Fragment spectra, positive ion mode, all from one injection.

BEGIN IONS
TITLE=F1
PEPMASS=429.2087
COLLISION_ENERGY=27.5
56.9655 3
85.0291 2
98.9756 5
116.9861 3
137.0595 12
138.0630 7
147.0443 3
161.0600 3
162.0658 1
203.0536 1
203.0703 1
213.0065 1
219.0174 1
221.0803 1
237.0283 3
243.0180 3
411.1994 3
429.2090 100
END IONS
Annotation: Losses from the precursor: H2O to 411.1994. Small ions: 85.0291 C4H5O2+.

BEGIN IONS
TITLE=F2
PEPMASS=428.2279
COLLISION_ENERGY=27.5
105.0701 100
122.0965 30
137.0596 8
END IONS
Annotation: Candidate ion formulas, none certain: C21H34NO8+ 0.89. The first would be C21H30O8 as [M+NH4]+. Assuming C21H34NO8+: assigned ions: 137.0596 C8H9O2+, 105.0701 C8H9+.

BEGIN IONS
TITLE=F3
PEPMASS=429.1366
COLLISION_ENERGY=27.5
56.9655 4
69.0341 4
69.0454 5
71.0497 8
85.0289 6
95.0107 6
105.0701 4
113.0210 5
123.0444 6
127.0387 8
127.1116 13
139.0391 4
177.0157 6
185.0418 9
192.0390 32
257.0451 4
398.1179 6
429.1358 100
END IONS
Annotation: Tentative composition C17H26NaO11+. Confidence 0.83.
Peak formulas, by exact mass: 429.1358 C17H26NaO11+ precursor; 398.1179 C16H23NaO10+•; 257.0451 C14H9O5+; 192.0390 C8H9NaO4+•; 185.0418 C6H10NaO5+; 177.0157 C7H6NaO4+; 139.0391 C7H7O3+; 127.1116 C8H15O+; 127.0387 C6H7O3+; 123.0444 C7H7O2+; 113.0210 C3H6NaO3+; 105.0701 C8H9+; 95.0107 C3H4NaO2+; 85.0289 C4H5O2+; 71.0497 C4H7O+; 69.0341 C4H5O+

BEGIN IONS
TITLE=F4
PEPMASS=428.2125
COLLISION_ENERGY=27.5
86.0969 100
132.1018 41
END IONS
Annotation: Small ions: 86.0969 C5H12N+. Possible markers: 86.0969 (leucine or isoleucine immonium). Candidate ion formulas, none certain: C17H34NO11+ 0.82.

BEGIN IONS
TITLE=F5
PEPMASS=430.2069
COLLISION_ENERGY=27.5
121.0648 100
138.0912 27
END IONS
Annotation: Tentative composition C20H32NO9+. Confidence 0.55.
Peak formulas, by exact mass: 138.0912 C8H12NO+; 121.0648 C8H9O+

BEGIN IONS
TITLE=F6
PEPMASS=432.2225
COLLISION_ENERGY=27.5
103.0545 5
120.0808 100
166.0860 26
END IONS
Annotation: Candidate ion formulas, none certain: C20H34NO9+ 0.90. The first would be C20H30O9 as [M+NH4]+. Assuming C20H34NO9+: peaks explained: 166.0860 C9H12NO2+, 103.0545 C8H7+.

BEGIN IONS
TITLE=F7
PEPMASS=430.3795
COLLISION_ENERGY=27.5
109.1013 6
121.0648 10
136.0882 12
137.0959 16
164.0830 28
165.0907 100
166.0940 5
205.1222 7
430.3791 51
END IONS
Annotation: Small ions: 121.0648 C8H9O+, 109.1013 C8H13+. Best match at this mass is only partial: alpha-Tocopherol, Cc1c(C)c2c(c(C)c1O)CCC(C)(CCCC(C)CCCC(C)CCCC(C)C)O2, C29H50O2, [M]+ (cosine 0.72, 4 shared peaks).

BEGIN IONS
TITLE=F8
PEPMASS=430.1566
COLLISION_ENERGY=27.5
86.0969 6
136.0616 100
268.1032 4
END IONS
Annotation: Tentatively Nc1ncnc2c1ncn2C1OC(CO)C(OC2OC(CO)C(O)C(O)C2O)C1O or a related isomer (C16H23N5O9, [M+H]+). Confidence 0.51.
Ranked candidates for C16H23N5O9 [M+H]+: Nc1ncnc2c1ncn2C1OC(CO)C(OC2OC(CO)C(O)C(O)C2O)C1O 0.24; Nc1ncnc2c1ncn2C1OC(COC2OC(CO)C(O)C(O)C2O)C(O)C1O (in silico) 0.07; not listed 0.69
Peak formulas, by exact mass: 136.0616 C5H6N5+; 86.0969 C5H12N+

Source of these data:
Source given for the study: Cercis glabra
Acquired on: Q Exactive
Dataset: Reference metabolome of Cercis glabra, several tissues, redundant spectra removed
